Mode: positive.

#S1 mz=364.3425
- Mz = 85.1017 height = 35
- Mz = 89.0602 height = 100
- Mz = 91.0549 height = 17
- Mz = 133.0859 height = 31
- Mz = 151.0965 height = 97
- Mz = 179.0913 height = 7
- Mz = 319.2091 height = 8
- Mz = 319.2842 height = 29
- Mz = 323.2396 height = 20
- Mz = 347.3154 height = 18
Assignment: Tentatively 2-[2-(2-tetradecoxyethoxy)ethoxy]ethanol, CCCCCCCCCCCCCCOCCOCCOCCO or a related isomer (C20H42O4, [M+NH4]+). Class: Organooxygen compounds. (p = 0.58). RT 7.1 min.
Candidates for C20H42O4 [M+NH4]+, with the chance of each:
- 2-[2-(2-tetradecoxyethoxy)ethoxy]ethanol, CCCCCCCCCCCCCCOCCOCCOCCO: 0.58
- other: 0.42
Peak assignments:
- 85.1017 C6H13+
- 91.0549 C7H7+
- 151.0965 C6H15O4+
- 319.2842 C18H39O4+ (C2H7N lost)
- 347.3154 C20H43O4+ (NH3 lost)

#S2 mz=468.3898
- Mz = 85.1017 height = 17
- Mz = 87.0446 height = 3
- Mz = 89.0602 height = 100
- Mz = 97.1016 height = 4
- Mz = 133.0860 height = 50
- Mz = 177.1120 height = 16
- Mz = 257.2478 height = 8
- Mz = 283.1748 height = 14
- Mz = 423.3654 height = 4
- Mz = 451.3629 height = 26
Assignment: Ion C24H54NO7+, likely [M+NH4]+ of C24H50O7; structure open. Class: Organooxygen compounds. (p = 0.81). RT 7.1 min.
Candidates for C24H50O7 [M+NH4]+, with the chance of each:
- Hexaethylene glycol monododecyl ether, CCCCCCCCCCCCOCCOCCOCCOCCOCCOCCO: 0.38
- CCCCCCCCCCC(C)OCCOCCOCCOCCOCCOCCO (in silico): 0.05
- other: 0.57
Peak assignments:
- 85.1017 C6H13+
- 257.2478 C16H33O2+
- 283.1748 C12H27O7+
- 451.3629 C24H51O7+ (NH3 lost)

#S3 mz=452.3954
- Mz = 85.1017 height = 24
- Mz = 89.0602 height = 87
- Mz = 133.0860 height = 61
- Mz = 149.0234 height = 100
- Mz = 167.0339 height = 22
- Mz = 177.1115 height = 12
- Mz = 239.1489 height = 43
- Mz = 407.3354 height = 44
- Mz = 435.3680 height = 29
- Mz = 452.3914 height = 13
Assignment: Ion formula C24H54NO6+; adduct and structure open. Class: Organooxygen compounds. (p = 1.00). RT 7.1 min.
Peak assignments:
- 85.1017 C6H13+
- 239.1489 C10H23O6+
- 407.3354 C22H47O6+ (C2H7N lost)
- 435.3680 C24H51O6+ (NH3 lost)
- 452.3914 C24H54NO6+ precursor

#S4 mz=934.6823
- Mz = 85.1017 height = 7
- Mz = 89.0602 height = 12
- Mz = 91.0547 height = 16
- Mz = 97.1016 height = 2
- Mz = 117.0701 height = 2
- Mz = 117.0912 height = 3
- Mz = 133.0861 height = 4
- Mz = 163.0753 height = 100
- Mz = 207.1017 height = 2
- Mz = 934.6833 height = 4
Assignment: Low-mass fragments fit 91.0547 C7H7+, 89.0602 C4H9O2+, 85.1017 C6H13+. Commonly read as 91.0547 (benzyl or tropylium), though other structures fit. RT 7.1 min.

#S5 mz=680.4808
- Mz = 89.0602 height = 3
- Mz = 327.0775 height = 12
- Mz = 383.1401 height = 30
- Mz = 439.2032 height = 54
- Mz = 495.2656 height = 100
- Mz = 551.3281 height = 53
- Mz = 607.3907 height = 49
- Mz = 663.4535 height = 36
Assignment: [M+NH4]+ of C42H63O4P, probably Tris(2,4-di-tert-butylphenyl)phosphate, CC(C)(C)c1ccc(OP(=O)(Oc2ccc(C(C)(C)C)cc2C(C)(C)C)Oc2ccc(C(C)(C)C)cc2C(C)(C)C)c(C(C)(C)C)c1. Class: Organic phosphoric acids and derivatives. (p = 0.75). RT 7.1 min.
Candidates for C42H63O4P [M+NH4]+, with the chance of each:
- Tris(2,4-di-tert-butylphenyl)phosphate, CC(C)(C)c1ccc(OP(=O)(Oc2ccc(C(C)(C)C)cc2C(C)(C)C)Oc2ccc(C(C)(C)C)cc2C(C)(C)C)c(C(C)(C)C)c1: 0.75
- other: 0.25
Peak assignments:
- 327.0775 C18H16O4P+
- 383.1401 C22H24O4P+
- 439.2032 C26H32O4P+
- 495.2656 C30H40O4P+
- 551.3281 C34H48O4P+
- 607.3907 C38H56O4P+ (C4H11N lost)
- 663.4535 C42H64O4P+ (NH3 lost)

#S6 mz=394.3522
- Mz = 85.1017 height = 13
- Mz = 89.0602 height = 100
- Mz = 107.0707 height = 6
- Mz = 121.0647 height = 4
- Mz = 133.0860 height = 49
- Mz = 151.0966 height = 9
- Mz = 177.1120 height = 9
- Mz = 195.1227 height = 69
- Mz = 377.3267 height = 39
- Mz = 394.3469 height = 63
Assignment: Mass differences fit NH3 to 377.3267. Low-mass fragments fit 107.0707 C4H11O3+, 89.0602 C4H9O2+, 85.1017 C6H13+. Commonly read as 89.0602 (polyethylene glycol unit), though other structures fit. RT 7.2 min.

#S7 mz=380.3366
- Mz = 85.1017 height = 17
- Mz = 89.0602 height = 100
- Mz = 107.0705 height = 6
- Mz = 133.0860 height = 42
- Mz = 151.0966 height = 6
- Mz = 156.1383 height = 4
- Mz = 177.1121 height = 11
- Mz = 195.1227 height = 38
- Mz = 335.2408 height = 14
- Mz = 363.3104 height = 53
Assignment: [M+NH4]+ of C20H42O5; probably 3,6,9,12-Tetraoxatetracosan-1-ol, CCCCCCCCCCCCOCCOCCOCCOCCO or a near isomer. Class: Organooxygen compounds. (p = 0.73). RT 7.2 min.
Candidates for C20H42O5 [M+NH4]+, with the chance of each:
- 3,6,9,12-Tetraoxatetracosan-1-ol, CCCCCCCCCCCCOCCOCCOCCOCCO: 0.73
- 2-[2-[2-[2-(3-methylundecoxy)ethoxy]ethoxy]ethoxy]ethanol, CCCCCCCCC(C)CCOCCOCCOCCOCCO: 0.06
- other: 0.21
Peak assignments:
- 85.1017 C6H13+
- 107.0705 C4H11O3+
- 151.0966 C6H15O4+
- 156.1383 C9H18NO+
- 195.1227 C8H19O5+
- 363.3104 C20H43O5+ (NH3 lost)

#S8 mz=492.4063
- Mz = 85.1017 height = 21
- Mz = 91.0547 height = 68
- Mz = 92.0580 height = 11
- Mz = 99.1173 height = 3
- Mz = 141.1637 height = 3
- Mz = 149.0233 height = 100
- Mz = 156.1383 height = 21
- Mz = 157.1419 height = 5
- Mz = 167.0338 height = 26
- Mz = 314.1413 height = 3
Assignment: Best ion formula, uncertain: C30H54NO4+. A better scan would help confirm this. (p = 0.66). RT 7.2 min.
Peak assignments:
- 85.1017 C6H13+
- 91.0547 C7H7+
- 149.0233 C8H5O3+
- 156.1383 C9H18NO+
- 167.0338 C8H7O4+

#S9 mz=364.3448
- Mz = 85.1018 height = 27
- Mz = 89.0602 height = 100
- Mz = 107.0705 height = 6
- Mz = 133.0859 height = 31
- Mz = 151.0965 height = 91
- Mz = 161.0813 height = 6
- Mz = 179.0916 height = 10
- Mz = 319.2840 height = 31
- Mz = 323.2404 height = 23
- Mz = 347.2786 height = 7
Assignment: Tentatively 2-[2-(2-tetradecoxyethoxy)ethoxy]ethanol, CCCCCCCCCCCCCCOCCOCCOCCO or a related isomer (C20H42O4, [M+NH4]+). Class: Organooxygen compounds. (p = 0.58). RT 7.2 min.
Candidates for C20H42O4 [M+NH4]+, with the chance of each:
- 2-[2-(2-tetradecoxyethoxy)ethoxy]ethanol, CCCCCCCCCCCCCCOCCOCCOCCO: 0.58
- other: 0.42
Peak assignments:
- 85.1018 C6H13+
- 107.0705 C4H11O3+
- 151.0965 C6H15O4+
- 319.2840 C18H39O4+ (C2H7N lost)

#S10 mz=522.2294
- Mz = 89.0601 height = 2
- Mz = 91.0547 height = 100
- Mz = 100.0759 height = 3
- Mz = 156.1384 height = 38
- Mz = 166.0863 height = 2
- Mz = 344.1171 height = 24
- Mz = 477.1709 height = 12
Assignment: Ranked ion formulas (unconfirmed): C21H36N3O12+, score 0.10. Mass differences fit C2H7N to 477.1709. Low-mass fragments fit 91.0547 C7H7+. Commonly read as 91.0547 (benzyl or tropylium), though other structures fit. RT 7.2 min.

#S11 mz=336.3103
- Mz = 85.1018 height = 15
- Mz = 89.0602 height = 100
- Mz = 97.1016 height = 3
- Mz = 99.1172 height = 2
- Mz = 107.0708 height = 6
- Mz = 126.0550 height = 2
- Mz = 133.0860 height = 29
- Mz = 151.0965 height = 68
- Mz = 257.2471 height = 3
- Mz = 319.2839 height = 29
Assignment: Tentatively Triethylene Glycol Monododecyl Ether, CCCCCCCCCCCCOCCOCCOCCO or a related isomer (C18H38O4, [M+NH4]+). Class: Organooxygen compounds. (p = 0.64). RT 7.2 min.
Candidates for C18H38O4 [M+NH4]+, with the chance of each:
- Triethylene Glycol Monododecyl Ether, CCCCCCCCCCCCOCCOCCOCCO: 0.64
- 2-[2-[2-(10-methylundecoxy)ethoxy]ethoxy]ethanol, CC(C)CCCCCCCCCOCCOCCOCCO: 0.06
- 2-[2-[2-(3-methylundecoxy)ethoxy]ethoxy]ethanol, CCCCCCCCC(C)CCOCCOCCOCCO: 0.05
- 2-[2-[2-(9-methylundecoxy)ethoxy]ethoxy]ethanol, CCC(C)CCCCCCCCOCCOCCOCCO: 0.04
- 2-[2-[2-(5-methylundecoxy)ethoxy]ethoxy]ethanol, CCCCCCC(C)CCCCOCCOCCOCCO: 0.03
- other: 0.18
Peak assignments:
- 85.1018 C6H13+
- 107.0708 C4H11O3+
- 151.0965 C6H15O4+
- 319.2839 C18H39O4+ (NH3 lost)

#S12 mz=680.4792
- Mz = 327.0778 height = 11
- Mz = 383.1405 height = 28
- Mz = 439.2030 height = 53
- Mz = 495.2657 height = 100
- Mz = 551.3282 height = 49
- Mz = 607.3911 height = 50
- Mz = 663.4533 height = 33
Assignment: [M+NH4]+ of C42H63O4P, probably Tris(2,4-di-tert-butylphenyl)phosphate, CC(C)(C)c1ccc(OP(=O)(Oc2ccc(C(C)(C)C)cc2C(C)(C)C)Oc2ccc(C(C)(C)C)cc2C(C)(C)C)c(C(C)(C)C)c1. Class: Organic phosphoric acids and derivatives. (p = 0.76). RT 7.2 min.
Candidates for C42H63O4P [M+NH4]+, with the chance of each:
- Tris(2,4-di-tert-butylphenyl)phosphate, CC(C)(C)c1ccc(OP(=O)(Oc2ccc(C(C)(C)C)cc2C(C)(C)C)Oc2ccc(C(C)(C)C)cc2C(C)(C)C)c(C(C)(C)C)c1: 0.76
- other: 0.24
Peak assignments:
- 327.0778 C18H16O4P+
- 383.1405 C22H24O4P+
- 439.2030 C26H32O4P+
- 495.2657 C30H40O4P+
- 551.3282 C34H48O4P+
- 607.3911 C38H56O4P+ (C4H11N lost)
- 663.4533 C42H64O4P+ (NH3 lost)

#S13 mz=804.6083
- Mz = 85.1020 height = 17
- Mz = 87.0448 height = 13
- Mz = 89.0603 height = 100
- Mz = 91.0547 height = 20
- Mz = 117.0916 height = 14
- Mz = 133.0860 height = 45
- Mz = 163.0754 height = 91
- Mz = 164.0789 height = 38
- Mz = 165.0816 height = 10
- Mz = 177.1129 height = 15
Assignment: Low-mass fragments fit 117.0916 C6H13O2+, 91.0547 C7H7+, 89.0603 C4H9O2+, 87.0448 C4H7O2+, 85.1020 C6H13+. Commonly read as 91.0547 (benzyl or tropylium), 89.0603 (polyethylene glycol unit), though other structures fit. RT 7.3 min.

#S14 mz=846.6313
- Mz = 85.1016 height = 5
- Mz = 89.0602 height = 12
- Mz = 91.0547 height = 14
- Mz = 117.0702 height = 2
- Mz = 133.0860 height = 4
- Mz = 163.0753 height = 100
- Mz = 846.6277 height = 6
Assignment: Low-mass fragments fit 91.0547 C7H7+, 89.0602 C4H9O2+. RT 7.3 min.

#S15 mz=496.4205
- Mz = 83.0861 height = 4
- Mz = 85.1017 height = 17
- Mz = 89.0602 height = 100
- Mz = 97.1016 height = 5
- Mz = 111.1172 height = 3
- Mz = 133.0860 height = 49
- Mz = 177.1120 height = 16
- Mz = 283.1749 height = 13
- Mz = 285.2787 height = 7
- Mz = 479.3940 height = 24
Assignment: Tentatively 3,6,9,12,15,18-Hexaoxadotriacontan-1-ol, CCCCCCCCCCCCCCOCCOCCOCCOCCOCCOCCO or a related isomer (C26H54O7, [M+NH4]+). Class: Organooxygen compounds. (p = 0.59). RT 7.3 min.
Candidates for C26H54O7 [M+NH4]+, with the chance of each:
- 3,6,9,12,15,18-Hexaoxadotriacontan-1-ol, CCCCCCCCCCCCCCOCCOCCOCCOCCOCCOCCO: 0.59
- other: 0.41
Peak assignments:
- 85.1017 C6H13+
- 97.1016 C7H13+
- 283.1749 C12H27O7+
- 479.3940 C26H55O7+ (NH3 lost)

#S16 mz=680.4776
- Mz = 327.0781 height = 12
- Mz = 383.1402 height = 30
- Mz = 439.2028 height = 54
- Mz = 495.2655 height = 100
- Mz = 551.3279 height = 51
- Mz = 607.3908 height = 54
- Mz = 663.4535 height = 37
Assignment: [M+NH4]+ of C42H63O4P, probably Tris(2,4-di-tert-butylphenyl)phosphate, CC(C)(C)c1ccc(OP(=O)(Oc2ccc(C(C)(C)C)cc2C(C)(C)C)Oc2ccc(C(C)(C)C)cc2C(C)(C)C)c(C(C)(C)C)c1. Class: Organic phosphoric acids and derivatives. (p = 0.76). RT 7.4 min.
Candidates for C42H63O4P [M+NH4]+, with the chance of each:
- Tris(2,4-di-tert-butylphenyl)phosphate, CC(C)(C)c1ccc(OP(=O)(Oc2ccc(C(C)(C)C)cc2C(C)(C)C)Oc2ccc(C(C)(C)C)cc2C(C)(C)C)c(C(C)(C)C)c1: 0.76
- other: 0.24
Peak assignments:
- 327.0781 C18H16O4P+
- 383.1402 C22H24O4P+
- 439.2028 C26H32O4P+
- 495.2655 C30H40O4P+
- 551.3279 C34H48O4P+
- 607.3908 C38H56O4P+ (C4H11N lost)
- 663.4535 C42H64O4P+ (NH3 lost)

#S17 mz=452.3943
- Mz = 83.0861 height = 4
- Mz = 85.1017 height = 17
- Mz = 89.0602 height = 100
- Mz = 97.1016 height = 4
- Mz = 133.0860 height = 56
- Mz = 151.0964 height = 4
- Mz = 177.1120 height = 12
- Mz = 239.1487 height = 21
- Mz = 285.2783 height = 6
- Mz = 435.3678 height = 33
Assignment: Tentatively CCCCCCCCCCCCCCOCCOCCOCCOCCOCCO or a related isomer (C24H50O6, [M+NH4]+). Class: Organooxygen compounds. (p = 0.54). RT 7.4 min.
Candidates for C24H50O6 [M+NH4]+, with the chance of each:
- CCCCCCCCCCCCCCOCCOCCOCCOCCOCCO: 0.54
- other: 0.46
Peak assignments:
- 85.1017 C6H13+
- 97.1016 C7H13+
- 151.0964 C6H15O4+
- 239.1487 C10H23O6+
- 435.3678 C24H51O6+ (NH3 lost)

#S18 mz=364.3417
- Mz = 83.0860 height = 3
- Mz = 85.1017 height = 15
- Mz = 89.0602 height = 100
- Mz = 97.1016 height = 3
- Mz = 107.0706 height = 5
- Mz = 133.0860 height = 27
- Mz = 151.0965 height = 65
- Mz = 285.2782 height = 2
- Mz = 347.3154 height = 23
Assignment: Tentatively 2-[2-(2-tetradecoxyethoxy)ethoxy]ethanol, CCCCCCCCCCCCCCOCCOCCOCCO or a related isomer (C20H42O4, [M+NH4]+). Class: Organooxygen compounds. (p = 0.61). RT 7.4 min.
Candidates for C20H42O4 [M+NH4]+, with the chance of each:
- 2-[2-(2-tetradecoxyethoxy)ethoxy]ethanol, CCCCCCCCCCCCCCOCCOCCOCCO: 0.61
- other: 0.39
Peak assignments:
- 85.1017 C6H13+
- 107.0706 C4H11O3+
- 151.0965 C6H15O4+
- 347.3154 C20H43O4+ (NH3 lost)

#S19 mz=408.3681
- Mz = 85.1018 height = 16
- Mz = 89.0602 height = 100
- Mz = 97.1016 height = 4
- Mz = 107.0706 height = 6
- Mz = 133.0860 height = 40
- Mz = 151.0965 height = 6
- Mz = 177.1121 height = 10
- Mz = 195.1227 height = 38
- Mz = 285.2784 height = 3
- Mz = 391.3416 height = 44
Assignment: Tentatively 2-[2-[2-(2-tetradecoxyethoxy)ethoxy]ethoxy]ethanol, CCCCCCCCCCCCCCOCCOCCOCCOCCO or a related isomer (C22H46O5, [M+NH4]+). Class: Organooxygen compounds. (p = 0.69). RT 7.4 min.
Candidates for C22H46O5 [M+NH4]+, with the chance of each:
- 2-[2-[2-(2-tetradecoxyethoxy)ethoxy]ethoxy]ethanol, CCCCCCCCCCCCCCOCCOCCOCCOCCO: 0.69
- other: 0.31
Peak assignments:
- 85.1018 C6H13+
- 97.1016 C7H13+
- 107.0706 C4H11O3+
- 151.0965 C6H15O4+
- 195.1227 C8H19O5+
- 391.3416 C22H47O5+ (NH3 lost)

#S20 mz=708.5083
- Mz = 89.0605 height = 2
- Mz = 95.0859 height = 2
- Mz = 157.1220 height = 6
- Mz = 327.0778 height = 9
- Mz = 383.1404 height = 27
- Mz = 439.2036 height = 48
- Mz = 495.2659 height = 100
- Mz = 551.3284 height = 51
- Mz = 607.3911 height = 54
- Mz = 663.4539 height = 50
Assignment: Ranked ion formulas (unconfirmed): C42H72NNaO4P+, score 0.10. Mass differences fit C2H7N to 663.4539. RT 7.4 min.

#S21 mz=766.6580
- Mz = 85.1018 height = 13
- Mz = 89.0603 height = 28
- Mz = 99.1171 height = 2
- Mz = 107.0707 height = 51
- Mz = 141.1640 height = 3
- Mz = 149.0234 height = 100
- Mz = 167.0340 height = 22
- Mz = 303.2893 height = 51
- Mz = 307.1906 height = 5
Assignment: Low-mass fragments fit 107.0707 C4H11O3+, 89.0603 C4H9O2+, 85.1018 C6H13+. Commonly read as 89.0603 (polyethylene glycol unit), though other structures fit. RT 7.4 min.

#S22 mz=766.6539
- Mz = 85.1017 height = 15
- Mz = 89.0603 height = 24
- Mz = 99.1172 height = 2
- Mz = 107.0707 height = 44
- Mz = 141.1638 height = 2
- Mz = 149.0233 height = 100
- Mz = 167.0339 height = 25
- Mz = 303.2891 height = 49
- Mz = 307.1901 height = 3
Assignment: Low-mass fragments fit 107.0707 C4H11O3+, 89.0603 C4H9O2+, 85.1017 C6H13+. Commonly read as 89.0603 (polyethylene glycol unit), though other structures fit. RT 7.4 min.

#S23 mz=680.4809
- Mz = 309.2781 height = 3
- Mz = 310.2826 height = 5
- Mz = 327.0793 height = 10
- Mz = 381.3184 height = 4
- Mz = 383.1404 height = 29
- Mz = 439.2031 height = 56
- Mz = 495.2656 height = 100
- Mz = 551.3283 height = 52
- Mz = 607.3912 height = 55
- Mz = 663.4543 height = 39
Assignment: [M+NH4]+ of C42H63O4P, probably Tris(2,4-di-tert-butylphenyl)phosphate, CC(C)(C)c1ccc(OP(=O)(Oc2ccc(C(C)(C)C)cc2C(C)(C)C)Oc2ccc(C(C)(C)C)cc2C(C)(C)C)c(C(C)(C)C)c1. Class: Organic phosphoric acids and derivatives. (p = 0.75). RT 7.4 min.
Candidates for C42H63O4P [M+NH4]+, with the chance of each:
- Tris(2,4-di-tert-butylphenyl)phosphate, CC(C)(C)c1ccc(OP(=O)(Oc2ccc(C(C)(C)C)cc2C(C)(C)C)Oc2ccc(C(C)(C)C)cc2C(C)(C)C)c(C(C)(C)C)c1: 0.75
- other: 0.25
Peak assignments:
- 383.1404 C22H24O4P+
- 439.2031 C26H32O4P+
- 495.2656 C30H40O4P+
- 551.3283 C34H48O4P+
- 607.3912 C38H56O4P+ (C4H11N lost)
- 663.4543 C42H64O4P+ (NH3 lost)

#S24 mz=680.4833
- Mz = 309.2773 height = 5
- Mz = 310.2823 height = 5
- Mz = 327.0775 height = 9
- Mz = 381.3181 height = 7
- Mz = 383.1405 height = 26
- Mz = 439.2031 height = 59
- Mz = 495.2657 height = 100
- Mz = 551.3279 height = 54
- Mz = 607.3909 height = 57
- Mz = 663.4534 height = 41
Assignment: [M+NH4]+ of C42H63O4P, probably Tris(2,4-di-tert-butylphenyl)phosphate, CC(C)(C)c1ccc(OP(=O)(Oc2ccc(C(C)(C)C)cc2C(C)(C)C)Oc2ccc(C(C)(C)C)cc2C(C)(C)C)c(C(C)(C)C)c1. Class: Organic phosphoric acids and derivatives. (p = 0.74). RT 7.4 min.
Candidates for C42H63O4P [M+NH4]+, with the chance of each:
- Tris(2,4-di-tert-butylphenyl)phosphate, CC(C)(C)c1ccc(OP(=O)(Oc2ccc(C(C)(C)C)cc2C(C)(C)C)Oc2ccc(C(C)(C)C)cc2C(C)(C)C)c(C(C)(C)C)c1: 0.74
- other: 0.26
Peak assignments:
- 327.0775 C18H16O4P+
- 383.1405 C22H24O4P+
- 439.2031 C26H32O4P+
- 495.2657 C30H40O4P+
- 551.3279 C34H48O4P+
- 607.3909 C38H56O4P+ (C4H11N lost)
- 663.4534 C42H64O4P+ (NH3 lost)

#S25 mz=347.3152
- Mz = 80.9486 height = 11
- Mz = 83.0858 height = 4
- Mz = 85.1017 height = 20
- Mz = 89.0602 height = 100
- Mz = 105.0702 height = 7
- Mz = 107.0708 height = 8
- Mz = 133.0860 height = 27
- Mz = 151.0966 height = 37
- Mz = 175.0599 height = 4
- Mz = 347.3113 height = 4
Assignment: [M+H]+ of C20H42O4; probably 2-[2-(2-tetradecoxyethoxy)ethoxy]ethanol, CCCCCCCCCCCCCCOCCOCCOCCO or a near isomer. Class: Organooxygen compounds. (p = 0.71). RT 7.4 min.
Candidates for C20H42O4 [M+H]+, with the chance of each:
- 2-[2-(2-tetradecoxyethoxy)ethoxy]ethanol, CCCCCCCCCCCCCCOCCOCCOCCO: 0.71
- other: 0.29
Peak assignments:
- 85.1017 C6H13+
- 105.0702 C8H9+
- 107.0708 C4H11O3+
- 151.0966 C6H15O4+

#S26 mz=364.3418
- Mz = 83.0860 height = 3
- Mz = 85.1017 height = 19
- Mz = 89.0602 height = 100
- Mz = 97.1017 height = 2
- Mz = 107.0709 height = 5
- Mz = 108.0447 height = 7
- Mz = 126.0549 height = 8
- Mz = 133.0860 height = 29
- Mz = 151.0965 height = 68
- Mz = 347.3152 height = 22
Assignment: Tentatively 2-[2-(2-tetradecoxyethoxy)ethoxy]ethanol, CCCCCCCCCCCCCCOCCOCCOCCO or a related isomer (C20H42O4, [M+NH4]+). Class: Organooxygen compounds. (p = 0.61). RT 7.5 min.
Candidates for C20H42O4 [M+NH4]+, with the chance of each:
- 2-[2-(2-tetradecoxyethoxy)ethoxy]ethanol, CCCCCCCCCCCCCCOCCOCCOCCO: 0.61
- other: 0.39
Peak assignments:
- 85.1017 C6H13+
- 107.0709 C4H11O3+
- 151.0965 C6H15O4+
- 347.3152 C20H43O4+ (NH3 lost)

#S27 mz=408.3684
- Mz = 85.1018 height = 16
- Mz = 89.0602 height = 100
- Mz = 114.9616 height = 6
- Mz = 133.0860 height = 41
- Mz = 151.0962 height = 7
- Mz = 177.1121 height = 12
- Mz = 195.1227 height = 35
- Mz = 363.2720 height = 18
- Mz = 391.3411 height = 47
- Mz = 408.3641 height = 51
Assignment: Mass differences fit NH3 to 391.3411. Low-mass fragments fit 89.0602 C4H9O2+, 85.1018 C6H13+. Commonly read as 89.0602 (polyethylene glycol unit), though other structures fit. RT 7.5 min.

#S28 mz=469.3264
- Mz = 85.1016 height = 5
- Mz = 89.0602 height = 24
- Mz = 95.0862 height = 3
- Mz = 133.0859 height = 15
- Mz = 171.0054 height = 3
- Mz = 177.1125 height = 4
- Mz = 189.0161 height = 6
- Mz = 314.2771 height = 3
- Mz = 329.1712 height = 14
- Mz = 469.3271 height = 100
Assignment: Best ion formula, uncertain: C28H46NaO4+. A better scan would help confirm this. (p = 0.56). RT 7.5 min.
Peak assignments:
- 85.1016 C6H13+
- 95.0862 C7H11+
- 189.0161 C8H6NaO4+
- 329.1712 C18H26NaO4+
- 469.3271 C28H46NaO4+ precursor

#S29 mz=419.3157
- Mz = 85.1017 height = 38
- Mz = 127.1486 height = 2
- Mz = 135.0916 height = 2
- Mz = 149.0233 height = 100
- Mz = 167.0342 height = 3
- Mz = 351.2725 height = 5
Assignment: Ion C26H43O4+, likely [M+H]+ of C26H42O4; structure open. Class: Benzene and substituted derivatives. (p = 0.98). RT 7.5 min.
Candidates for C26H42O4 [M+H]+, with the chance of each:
- Diisononyl phthalate, CC(C)CCCCCCOC(=O)c1ccccc1C(=O)OCCCCCCC(C)C: 0.30
- Bis(3,5,5-trimethylhexyl) phthalate, CC(CCOC(=O)c1ccccc1C(=O)OCCC(C)CC(C)(C)C)CC(C)(C)C: 0.06
- Dinonyl phthalate, CCCCCCCCCOC(=O)c1ccccc1C(=O)OCCCCCCCCC: 0.05
- other: 0.59
Peak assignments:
- 85.1017 C6H13+
- 149.0233 C8H5O3+

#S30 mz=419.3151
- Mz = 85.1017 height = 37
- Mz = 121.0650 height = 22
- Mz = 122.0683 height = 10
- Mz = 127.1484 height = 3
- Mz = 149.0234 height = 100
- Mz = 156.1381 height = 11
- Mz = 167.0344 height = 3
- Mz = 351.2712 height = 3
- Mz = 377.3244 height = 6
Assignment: Ion C26H43O4+, likely [M+H]+ of C26H42O4; structure open. Class: Benzene and substituted derivatives. (p = 0.95). RT 7.6 min.
Candidates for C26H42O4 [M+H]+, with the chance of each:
- Diisononyl phthalate, CC(C)CCCCCCOC(=O)c1ccccc1C(=O)OCCCCCCC(C)C: 0.30
- Bis(3,5,5-trimethylhexyl) phthalate, CC(CCOC(=O)c1ccccc1C(=O)OCCC(C)CC(C)(C)C)CC(C)(C)C: 0.06
- Dinonyl phthalate, CCCCCCCCCOC(=O)c1ccccc1C(=O)OCCCCCCCCC: 0.05
- other: 0.59
Peak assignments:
- 85.1017 C6H13+
- 121.0650 C8H9O+
- 149.0234 C8H5O3+

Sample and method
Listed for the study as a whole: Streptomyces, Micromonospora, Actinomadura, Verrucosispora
MS platform: Q Exactive
Run details: method: Q Exactive, C18, positive mode; strain: PTE-031; time: 7 days; extract: ethyl acetate; medium: medium A1; material: bacterial culture crude extract
Title: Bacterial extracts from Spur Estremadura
